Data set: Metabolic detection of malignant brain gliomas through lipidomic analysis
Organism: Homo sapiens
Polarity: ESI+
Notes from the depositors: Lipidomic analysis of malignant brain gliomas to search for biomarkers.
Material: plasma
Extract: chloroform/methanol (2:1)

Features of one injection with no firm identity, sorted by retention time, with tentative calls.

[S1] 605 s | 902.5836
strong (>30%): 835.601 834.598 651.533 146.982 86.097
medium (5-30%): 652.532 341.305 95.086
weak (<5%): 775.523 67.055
Tentative composition C49H86NNaO10P+. Another ion of the same compound would help confirm this.
Peak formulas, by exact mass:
  341.305 C21H41O3+
  146.982 C2H5NaO4P+
  95.086 C7H11+
  86.097 C5H12N+

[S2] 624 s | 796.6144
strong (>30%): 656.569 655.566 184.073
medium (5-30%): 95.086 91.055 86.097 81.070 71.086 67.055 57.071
By mass alone: 95.086 C7H11+, 91.055 C7H7+, 86.097 C5H12N+, 81.070 C6H9+, 71.086 C5H11+, 67.055 C5H7+, 57.071 C4H9+.

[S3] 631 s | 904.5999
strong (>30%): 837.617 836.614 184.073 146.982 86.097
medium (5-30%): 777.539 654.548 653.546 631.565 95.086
By mass alone: 95.086 C7H11+, 86.097 C5H12N+.

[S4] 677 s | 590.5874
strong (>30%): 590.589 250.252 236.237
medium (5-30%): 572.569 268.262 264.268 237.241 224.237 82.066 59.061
Tentatively the lipid Cer 39:1;O2 (C39H77NO3, [M+H-H2O]+).
Peak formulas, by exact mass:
  590.589 precursor
  264.268 C18H34N+
  236.237 C16H30N+
  224.237 C15H30N+
  82.066 C5H8N+

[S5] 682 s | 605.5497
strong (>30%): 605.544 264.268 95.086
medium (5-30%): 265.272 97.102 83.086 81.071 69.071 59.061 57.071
By mass alone: 97.102 C7H13+, 95.086 C7H11+, 83.086 C6H11+, 81.071 C6H9+, 69.071 C5H9+, 59.061 C2H7N2+, 57.071 C4H9+.

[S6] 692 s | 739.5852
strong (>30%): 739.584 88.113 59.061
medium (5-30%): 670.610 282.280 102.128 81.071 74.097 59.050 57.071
Ion formula C45H80NaO6+; adduct and structure open. Another ion of the same compound would help confirm this. Some main peaks are unassigned, so the spectrum may be mixed.

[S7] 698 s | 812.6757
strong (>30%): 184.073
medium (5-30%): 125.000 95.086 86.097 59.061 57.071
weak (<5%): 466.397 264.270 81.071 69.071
By mass alone: 95.086 C7H11+, 86.097 C5H12N+, 59.061 C2H7N2+, 57.071 C4H9+.

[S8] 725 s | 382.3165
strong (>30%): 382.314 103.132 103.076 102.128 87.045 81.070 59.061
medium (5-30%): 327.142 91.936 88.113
Ranked ion formulas (unconfirmed): C20H40N5O2+ (70% of fragment height). By mass alone: 102.128 C6H16N+, 88.113 C5H14N+, 87.045 C4H7O2+, 81.070 C6H9+, 59.061 C2H7N2+.

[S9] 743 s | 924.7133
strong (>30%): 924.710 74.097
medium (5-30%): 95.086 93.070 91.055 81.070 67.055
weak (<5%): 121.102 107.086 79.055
By mass alone: 121.102 C9H13+, 107.086 C8H11+, 95.086 C7H11+, 93.070 C7H9+, 91.055 C7H7+, 81.070 C6H9+, 79.055 C6H7+, 74.097 C4H12N+, 67.055 C5H7+.

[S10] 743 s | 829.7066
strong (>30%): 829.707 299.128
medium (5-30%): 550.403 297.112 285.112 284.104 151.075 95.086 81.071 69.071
Tentative composition C56H93O4+.
Peak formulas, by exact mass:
  829.707 precursor
  550.403 C36H54O4+•
  299.128 C18H19O4+
  297.112 C18H17O4+
  285.112 C17H17O4+
  284.104 C17H16O4+•
  151.075 C9H11O2+
  95.086 C7H11+
  81.071 C6H9+
  69.071 C5H9+

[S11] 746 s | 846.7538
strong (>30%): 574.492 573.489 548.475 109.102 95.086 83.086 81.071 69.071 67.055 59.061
Ion formula C53H100NO6+; adduct and structure open.
Peak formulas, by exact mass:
  573.489 C37H65O4+
  109.102 C8H13+
  95.086 C7H11+
  83.086 C6H11+
  81.071 C6H9+
  69.071 C5H9+
  67.055 C5H7+

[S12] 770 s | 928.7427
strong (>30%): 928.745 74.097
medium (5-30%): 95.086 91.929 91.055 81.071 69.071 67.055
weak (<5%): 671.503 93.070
By mass alone: 95.086 C7H11+, 91.055 C7H7+, 81.071 C6H9+, 74.097 C4H12N+, 69.071 C5H9+, 67.055 C5H7+.

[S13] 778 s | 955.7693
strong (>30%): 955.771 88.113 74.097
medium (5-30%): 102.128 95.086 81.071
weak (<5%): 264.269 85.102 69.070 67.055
Tentative composition C61H104NaO6+. Some main peaks are unassigned, so the spectrum may be mixed.

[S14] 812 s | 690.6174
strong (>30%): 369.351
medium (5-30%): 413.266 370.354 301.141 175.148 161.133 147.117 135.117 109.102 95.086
Tentative composition C45H81NNaO2+. Another ion of the same compound would help confirm this.
Peak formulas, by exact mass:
  175.148 C13H19+
  161.133 C12H17+
  147.117 C11H15+
  135.117 C10H15+
  109.102 C8H13+
  95.086 C7H11+

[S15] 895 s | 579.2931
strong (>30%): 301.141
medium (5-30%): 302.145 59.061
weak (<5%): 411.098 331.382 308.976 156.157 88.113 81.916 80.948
Tentative composition C32H44NaO8+. This scan alone may not settle the call.
Peak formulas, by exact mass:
  301.141 C16H22NaO4+

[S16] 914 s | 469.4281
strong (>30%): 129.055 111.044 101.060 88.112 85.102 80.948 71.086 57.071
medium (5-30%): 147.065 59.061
By mass alone: 88.112 C5H14N+, 85.102 C6H13+, 71.086 C5H11+, 59.061 C2H7N2+, 57.071 C4H9+.

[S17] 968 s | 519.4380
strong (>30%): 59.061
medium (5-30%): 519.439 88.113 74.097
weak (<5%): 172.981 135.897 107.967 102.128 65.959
Ion formula C31H60NaO4+; adduct and structure open. Another ion of the same compound would help confirm this. Some main peaks are unassigned, so the spectrum may be mixed.

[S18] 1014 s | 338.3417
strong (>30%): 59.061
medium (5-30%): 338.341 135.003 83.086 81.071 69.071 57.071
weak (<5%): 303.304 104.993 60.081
Tentative composition C22H44NO+. The call may need more than this one scan. Some main peaks are unassigned, so the spectrum may be mixed.
